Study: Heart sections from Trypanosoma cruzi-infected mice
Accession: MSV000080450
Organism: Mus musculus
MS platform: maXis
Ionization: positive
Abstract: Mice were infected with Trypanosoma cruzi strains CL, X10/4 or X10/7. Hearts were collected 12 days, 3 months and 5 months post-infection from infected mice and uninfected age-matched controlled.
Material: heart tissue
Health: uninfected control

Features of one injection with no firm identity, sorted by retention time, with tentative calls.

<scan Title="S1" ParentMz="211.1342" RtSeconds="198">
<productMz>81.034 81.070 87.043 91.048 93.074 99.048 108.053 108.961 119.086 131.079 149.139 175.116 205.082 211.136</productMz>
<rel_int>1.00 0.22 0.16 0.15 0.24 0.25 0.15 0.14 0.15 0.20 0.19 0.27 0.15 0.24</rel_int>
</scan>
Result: Tentative composition C12H19O3+.

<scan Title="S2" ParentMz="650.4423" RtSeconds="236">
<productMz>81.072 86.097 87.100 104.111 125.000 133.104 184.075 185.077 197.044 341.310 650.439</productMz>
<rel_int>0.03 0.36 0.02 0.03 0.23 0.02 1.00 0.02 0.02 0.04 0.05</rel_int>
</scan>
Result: Tentatively the lipid PC 25:1;O (C33H65NO9P, [M]+). Confidence 0.67.
Peaks: 86.097 C5H12N+; 125.000 C2H6O4P+; 184.075 C5H15NO4P+; 341.310 C21H41O3+; 650.439 C33H65NO9P+ (precursor)

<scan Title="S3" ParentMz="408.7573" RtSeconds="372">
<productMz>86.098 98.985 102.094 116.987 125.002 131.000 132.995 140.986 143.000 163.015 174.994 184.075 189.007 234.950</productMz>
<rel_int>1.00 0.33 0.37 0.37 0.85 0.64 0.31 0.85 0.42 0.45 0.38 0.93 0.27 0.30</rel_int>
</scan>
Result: Small ions: 102.094 C5H12NO+, 86.098 C5H12N+.

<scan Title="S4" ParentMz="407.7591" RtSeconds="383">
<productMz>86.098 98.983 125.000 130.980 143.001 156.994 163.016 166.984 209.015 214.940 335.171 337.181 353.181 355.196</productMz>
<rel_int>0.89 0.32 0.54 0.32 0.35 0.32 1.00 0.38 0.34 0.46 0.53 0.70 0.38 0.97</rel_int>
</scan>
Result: Small ions: 86.098 C5H12N+. Often a marker: 86.098 (leucine or isoleucine immonium); isomers are possible.
